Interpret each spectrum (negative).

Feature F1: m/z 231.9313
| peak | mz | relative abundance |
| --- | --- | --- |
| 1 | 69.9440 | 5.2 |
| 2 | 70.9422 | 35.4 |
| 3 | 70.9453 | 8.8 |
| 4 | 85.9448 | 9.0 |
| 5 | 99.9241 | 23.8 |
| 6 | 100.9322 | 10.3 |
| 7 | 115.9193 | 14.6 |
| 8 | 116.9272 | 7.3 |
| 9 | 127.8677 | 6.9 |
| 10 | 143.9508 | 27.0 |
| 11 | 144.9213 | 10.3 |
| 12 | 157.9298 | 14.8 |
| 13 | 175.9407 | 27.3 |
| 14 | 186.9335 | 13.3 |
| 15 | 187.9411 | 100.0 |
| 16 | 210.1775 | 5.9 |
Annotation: Likely inorganic or metal-containing ion. Observed at 1.4 min. Energy setting: 21.5.

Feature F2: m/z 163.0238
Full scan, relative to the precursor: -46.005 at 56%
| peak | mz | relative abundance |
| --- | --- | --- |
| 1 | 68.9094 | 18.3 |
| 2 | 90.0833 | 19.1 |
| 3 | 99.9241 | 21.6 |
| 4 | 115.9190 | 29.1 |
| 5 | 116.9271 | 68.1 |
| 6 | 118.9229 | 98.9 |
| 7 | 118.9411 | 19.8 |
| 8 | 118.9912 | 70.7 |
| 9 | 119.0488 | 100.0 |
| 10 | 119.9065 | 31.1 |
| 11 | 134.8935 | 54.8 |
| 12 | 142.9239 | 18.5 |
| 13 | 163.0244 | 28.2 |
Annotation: Likely inorganic or metal-containing ion. Observed at 1.4 min. Energy setting: 21.5.

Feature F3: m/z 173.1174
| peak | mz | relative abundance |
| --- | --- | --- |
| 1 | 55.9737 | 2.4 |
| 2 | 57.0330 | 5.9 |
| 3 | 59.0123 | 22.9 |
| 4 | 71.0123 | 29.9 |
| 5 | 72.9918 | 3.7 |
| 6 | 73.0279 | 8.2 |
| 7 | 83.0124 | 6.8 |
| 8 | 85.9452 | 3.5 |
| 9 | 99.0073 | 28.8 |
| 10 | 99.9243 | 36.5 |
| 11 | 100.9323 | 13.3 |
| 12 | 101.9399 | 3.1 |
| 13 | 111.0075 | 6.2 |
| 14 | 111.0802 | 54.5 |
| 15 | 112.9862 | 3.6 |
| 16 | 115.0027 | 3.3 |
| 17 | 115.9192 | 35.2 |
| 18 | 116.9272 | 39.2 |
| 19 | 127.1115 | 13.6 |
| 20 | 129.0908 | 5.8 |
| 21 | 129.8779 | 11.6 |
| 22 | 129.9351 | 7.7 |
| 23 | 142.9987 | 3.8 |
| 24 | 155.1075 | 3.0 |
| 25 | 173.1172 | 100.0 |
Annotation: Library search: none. Formula: undetermined. The spectrum may be mixed. Observed at 1.4 min. Energy setting: 21.5.

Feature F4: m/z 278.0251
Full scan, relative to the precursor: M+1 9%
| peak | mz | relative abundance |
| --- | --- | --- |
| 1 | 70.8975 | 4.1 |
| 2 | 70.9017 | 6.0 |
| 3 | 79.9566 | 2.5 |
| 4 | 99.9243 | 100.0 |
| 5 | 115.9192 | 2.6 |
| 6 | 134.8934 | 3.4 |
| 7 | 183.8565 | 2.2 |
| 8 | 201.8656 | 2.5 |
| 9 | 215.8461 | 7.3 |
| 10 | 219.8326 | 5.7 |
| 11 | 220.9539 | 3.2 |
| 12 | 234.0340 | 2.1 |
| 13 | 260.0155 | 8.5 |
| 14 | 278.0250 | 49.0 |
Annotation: Likely inorganic or metal-containing ion. Observed at 1.4 min. Energy setting: 21.5.

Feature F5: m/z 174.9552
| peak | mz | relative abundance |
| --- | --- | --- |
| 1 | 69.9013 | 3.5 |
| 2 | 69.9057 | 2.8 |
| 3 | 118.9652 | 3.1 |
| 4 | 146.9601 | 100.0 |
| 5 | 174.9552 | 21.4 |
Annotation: Likely inorganic or metal-containing ion. Observed at 1.4 min. Energy setting: 21.5.

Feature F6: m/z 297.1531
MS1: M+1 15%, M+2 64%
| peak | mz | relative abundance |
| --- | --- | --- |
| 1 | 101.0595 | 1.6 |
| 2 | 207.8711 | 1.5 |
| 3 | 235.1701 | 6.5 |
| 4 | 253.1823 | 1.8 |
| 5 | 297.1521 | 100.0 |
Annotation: Likely formula C16H26O3S ([M-H]-, ion C16H25O3S-). Likely class: Benzene and substituted derivatives. This scan alone may not settle the call. Observed at 1.4 min. Energy setting: 21.5.
Peak assignments: 235.1701 C15H23O2- (loss of CH2OS); 297.1521 C16H25O3S- precursor

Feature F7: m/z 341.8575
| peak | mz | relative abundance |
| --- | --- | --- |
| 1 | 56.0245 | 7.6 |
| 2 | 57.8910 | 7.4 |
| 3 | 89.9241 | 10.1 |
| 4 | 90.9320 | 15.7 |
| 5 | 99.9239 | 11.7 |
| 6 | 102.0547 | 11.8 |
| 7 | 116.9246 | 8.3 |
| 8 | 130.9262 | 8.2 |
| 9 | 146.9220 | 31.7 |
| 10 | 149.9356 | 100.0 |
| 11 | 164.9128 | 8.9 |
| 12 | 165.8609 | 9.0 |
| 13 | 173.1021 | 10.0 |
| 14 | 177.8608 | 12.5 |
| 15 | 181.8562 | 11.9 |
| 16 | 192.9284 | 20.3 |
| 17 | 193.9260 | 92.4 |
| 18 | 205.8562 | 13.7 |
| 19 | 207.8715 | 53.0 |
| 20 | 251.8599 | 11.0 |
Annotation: Likely inorganic or metal-containing ion. Observed at 1.4 min. Energy setting: 21.5.

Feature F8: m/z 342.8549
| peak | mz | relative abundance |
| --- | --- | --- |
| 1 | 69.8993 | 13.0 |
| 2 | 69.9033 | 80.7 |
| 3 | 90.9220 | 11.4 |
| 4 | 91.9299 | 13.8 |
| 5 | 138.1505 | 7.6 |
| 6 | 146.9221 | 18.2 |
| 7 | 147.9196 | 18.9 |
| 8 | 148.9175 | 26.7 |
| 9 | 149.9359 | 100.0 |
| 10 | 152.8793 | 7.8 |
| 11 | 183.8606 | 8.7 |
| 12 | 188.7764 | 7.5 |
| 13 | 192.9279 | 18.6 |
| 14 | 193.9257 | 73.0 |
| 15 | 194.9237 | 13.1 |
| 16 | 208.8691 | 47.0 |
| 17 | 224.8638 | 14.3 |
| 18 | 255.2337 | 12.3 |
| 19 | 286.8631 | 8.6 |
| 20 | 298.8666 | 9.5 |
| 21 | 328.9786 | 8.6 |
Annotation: Likely inorganic or metal-containing ion. Observed at 1.4 min. Energy setting: 21.5.

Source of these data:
Organism: Solanum lycopersicum
Instrument: Thermo Q Exactive Plus Orbitrap
Study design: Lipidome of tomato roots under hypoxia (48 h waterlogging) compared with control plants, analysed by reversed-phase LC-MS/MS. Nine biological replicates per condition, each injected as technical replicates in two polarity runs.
Treatment: hypoxia (48 h waterlogging)
Extract: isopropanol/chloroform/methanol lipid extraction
Strain: Moneymaker
Material: roots
Method: C30 reversed phase, negative mode
Study: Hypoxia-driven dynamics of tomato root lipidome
